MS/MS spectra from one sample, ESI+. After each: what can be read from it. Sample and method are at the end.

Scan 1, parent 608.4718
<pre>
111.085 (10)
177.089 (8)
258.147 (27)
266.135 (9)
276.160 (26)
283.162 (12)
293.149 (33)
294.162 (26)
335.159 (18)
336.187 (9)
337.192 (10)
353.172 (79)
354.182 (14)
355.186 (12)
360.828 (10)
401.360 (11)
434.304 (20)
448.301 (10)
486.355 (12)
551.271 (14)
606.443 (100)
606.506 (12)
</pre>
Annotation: Not annotated. RT 13.5 min.

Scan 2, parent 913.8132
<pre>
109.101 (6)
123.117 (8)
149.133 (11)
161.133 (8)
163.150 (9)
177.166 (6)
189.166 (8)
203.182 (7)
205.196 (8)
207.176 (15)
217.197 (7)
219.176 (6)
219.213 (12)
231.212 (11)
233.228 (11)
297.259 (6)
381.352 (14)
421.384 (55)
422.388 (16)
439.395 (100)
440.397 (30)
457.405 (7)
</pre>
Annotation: Small ions: 163.150 C12H19+, 149.133 C11H17+, 123.117 C9H15+. RT 14.2 min.

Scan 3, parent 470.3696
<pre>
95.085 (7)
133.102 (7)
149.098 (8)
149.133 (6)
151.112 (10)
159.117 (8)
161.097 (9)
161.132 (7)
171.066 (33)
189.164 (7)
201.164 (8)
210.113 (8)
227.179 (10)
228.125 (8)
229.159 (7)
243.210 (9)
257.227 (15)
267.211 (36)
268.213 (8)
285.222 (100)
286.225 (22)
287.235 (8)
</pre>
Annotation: Small ions: 149.133 C11H17+. RT 13.2 min.

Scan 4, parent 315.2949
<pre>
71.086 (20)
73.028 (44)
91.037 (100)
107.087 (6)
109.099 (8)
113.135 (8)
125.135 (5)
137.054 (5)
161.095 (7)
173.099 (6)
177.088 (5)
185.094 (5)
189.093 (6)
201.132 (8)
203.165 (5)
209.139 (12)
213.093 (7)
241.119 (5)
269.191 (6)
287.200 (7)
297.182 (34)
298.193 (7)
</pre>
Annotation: Small ions: 107.087 C8H11+, 91.037 C3H7O3+, 73.028 C3H5O2+, 71.086 C5H11+. RT 12.5 min.

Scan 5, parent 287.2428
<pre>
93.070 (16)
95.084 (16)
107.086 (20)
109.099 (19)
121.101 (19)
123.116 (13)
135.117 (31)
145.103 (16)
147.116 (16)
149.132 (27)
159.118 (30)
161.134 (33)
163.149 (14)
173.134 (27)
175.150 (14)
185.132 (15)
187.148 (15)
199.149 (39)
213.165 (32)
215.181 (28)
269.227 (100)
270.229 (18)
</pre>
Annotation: Small ions: 163.149 C12H19+, 107.086 C8H11+. RT 13.4 min.

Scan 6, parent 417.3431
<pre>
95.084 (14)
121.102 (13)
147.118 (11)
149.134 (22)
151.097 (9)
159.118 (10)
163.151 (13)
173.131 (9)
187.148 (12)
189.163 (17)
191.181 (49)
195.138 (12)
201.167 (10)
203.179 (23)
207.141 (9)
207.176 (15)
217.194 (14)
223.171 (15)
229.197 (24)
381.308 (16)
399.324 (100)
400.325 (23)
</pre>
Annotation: Small ions: 121.102 C9H13+. RT 13.3 min.

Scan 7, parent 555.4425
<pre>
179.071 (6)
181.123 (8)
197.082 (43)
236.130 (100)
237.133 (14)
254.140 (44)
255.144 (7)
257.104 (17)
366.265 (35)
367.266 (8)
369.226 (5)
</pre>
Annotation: Ion formula probably C36H59O4+. A better scan would help confirm this. Much of the strong signal is not assigned to this ion. RT 12.5 min.

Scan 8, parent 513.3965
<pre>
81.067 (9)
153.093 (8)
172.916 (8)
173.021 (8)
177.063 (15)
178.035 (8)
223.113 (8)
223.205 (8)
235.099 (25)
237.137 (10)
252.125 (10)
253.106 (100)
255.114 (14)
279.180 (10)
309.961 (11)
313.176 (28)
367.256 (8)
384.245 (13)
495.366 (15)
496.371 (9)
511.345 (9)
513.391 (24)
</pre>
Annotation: Ranked ion formulas (unconfirmed): C27H53N4O5+ (80% of fragment height). RT 12.4 min.

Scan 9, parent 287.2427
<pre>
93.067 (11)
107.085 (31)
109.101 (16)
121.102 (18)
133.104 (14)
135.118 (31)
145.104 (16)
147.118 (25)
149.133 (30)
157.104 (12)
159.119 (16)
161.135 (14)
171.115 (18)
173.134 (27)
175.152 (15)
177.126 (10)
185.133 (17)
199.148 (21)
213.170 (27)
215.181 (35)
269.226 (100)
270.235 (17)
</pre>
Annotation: Unassigned. RT 13.8 min.

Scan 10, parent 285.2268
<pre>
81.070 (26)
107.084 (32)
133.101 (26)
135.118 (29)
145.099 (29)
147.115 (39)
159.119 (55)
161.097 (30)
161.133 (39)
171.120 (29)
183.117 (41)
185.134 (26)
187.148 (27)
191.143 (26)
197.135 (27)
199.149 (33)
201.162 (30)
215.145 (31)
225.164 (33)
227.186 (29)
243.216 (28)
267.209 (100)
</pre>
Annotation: Losses from the precursor: C2H2O to 243.216. RT 13.2 min.

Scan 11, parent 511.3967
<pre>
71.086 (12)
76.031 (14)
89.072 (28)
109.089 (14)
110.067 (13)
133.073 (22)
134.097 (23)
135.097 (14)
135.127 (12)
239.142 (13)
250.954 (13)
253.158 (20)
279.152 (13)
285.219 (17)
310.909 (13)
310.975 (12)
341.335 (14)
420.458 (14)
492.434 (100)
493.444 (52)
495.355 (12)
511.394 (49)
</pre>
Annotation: Small ions: 89.072 C3H9N2O+, 71.086 C5H11+. RT 13.2 min.

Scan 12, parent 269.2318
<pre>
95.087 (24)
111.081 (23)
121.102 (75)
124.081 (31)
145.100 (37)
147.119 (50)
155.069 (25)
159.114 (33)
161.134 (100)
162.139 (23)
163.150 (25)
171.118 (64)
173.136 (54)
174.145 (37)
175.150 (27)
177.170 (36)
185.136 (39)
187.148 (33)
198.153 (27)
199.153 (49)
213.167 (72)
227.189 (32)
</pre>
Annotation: Losses from the precursor: C4H8 to 213.167. RT 12.6 min.

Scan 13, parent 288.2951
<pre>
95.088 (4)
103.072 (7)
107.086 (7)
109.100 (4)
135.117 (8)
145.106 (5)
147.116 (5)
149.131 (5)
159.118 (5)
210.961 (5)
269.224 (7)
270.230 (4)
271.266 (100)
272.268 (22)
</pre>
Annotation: Losses from the precursor: NH3 to 271.266. RT 13.2 min.

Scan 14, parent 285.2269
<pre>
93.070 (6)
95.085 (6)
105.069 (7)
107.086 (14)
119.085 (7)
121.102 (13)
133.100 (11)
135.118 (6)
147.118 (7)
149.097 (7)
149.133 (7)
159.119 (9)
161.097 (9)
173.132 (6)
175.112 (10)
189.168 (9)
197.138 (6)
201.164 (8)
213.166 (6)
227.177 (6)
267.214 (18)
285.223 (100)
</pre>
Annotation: Losses from the precursor: H2O to 267.214. RT 12.3 min.

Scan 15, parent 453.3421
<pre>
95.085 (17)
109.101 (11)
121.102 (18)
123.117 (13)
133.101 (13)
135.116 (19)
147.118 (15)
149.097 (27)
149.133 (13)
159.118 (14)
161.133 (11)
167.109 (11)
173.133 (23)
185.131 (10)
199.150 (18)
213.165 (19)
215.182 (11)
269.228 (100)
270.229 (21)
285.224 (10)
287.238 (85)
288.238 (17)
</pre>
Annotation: Small ions: 149.133 C11H17+, 123.117 C9H15+, 121.102 C9H13+. RT 12.7 min.

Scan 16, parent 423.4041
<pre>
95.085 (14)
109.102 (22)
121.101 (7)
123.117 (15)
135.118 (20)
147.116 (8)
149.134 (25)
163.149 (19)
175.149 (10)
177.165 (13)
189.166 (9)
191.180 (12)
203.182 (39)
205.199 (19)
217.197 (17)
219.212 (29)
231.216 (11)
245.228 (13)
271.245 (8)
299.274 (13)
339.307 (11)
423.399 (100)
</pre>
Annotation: Ion formula probably C31H51+. RT 13.7 min.
Annotated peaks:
  423.399 precursor
  339.307 C25H39+ (loss of C6H12)
  299.274 C22H35+
  245.228 C18H29+
  219.212 C16H27+
  217.197 C16H25+
  191.180 C14H23+
  177.165 C13H21+
  175.149 C13H19+
  163.149 C12H19+
  147.116 C11H15+
  135.118 C10H15+
  123.117 C9H15+
  121.101 C9H13+
  109.102 C8H13+
  95.085 C7H11+

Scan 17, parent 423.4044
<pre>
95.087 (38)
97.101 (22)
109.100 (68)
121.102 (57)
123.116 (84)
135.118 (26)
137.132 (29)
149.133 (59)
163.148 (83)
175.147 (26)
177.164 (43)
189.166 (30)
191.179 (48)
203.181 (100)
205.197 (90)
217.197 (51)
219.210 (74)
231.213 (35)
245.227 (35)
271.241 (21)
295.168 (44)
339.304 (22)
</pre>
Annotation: Ion formula probably C31H51+. RT 13.2 min.
Annotated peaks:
  339.304 C25H39+ (loss of C6H12)
  271.241 C20H31+
  245.227 C18H29+
  219.210 C16H27+
  217.197 C16H25+
  205.197 C15H25+
  203.181 C15H23+
  191.179 C14H23+
  177.164 C13H21+
  175.147 C13H19+
  163.148 C12H19+
  149.133 C11H17+
  137.132 C10H17+
  135.118 C10H15+
  123.116 C9H15+
  121.102 C9H13+
  109.100 C8H13+
  97.101 C7H13+
  95.087 C7H11+

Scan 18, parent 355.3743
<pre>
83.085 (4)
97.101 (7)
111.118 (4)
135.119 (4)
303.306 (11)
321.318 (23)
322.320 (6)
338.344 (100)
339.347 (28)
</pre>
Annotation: Losses from the precursor: NH3 to 338.344. Small ions: 97.101 C7H13+. RT 12.4 min.

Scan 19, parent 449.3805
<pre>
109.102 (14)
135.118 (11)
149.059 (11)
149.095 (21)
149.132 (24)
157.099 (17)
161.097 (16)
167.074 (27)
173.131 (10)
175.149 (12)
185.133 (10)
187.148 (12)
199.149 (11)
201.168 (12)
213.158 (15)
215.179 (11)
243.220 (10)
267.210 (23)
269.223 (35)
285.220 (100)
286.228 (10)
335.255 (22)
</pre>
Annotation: Small ions: 135.118 C10H15+, 109.102 C8H13+. RT 12.6 min.

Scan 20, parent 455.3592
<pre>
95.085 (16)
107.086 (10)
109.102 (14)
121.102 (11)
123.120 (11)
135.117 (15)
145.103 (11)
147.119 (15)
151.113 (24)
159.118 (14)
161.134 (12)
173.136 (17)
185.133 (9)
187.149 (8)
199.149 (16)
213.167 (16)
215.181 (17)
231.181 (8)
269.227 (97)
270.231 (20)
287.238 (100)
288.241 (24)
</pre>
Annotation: Small ions: 121.102 C9H13+, 109.102 C8H13+. RT 13.8 min.

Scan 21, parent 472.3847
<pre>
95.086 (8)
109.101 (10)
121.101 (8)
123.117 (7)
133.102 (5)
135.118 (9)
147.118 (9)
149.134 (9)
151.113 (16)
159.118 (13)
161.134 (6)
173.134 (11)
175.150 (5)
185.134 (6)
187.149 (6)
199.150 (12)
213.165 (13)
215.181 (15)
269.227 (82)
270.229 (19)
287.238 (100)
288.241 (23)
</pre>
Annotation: Small ions: 149.134 C11H17+, 135.118 C10H15+. RT 13.8 min.

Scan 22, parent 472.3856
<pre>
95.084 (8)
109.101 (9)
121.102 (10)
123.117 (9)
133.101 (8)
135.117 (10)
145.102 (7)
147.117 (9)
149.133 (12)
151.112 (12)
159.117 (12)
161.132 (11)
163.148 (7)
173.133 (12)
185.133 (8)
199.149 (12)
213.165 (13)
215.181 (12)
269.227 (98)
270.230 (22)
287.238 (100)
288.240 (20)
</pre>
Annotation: Small ions: 149.133 C11H17+, 135.117 C10H15+, 121.102 C9H13+. RT 13.4 min.

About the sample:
Sample origin: Euphorbia myrsinites
Acquired on: Maxis II q-TOF
Preparation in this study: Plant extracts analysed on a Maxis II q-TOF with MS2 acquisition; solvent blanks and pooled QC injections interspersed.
This injection: material: stem
Title: Various plant parts
Repository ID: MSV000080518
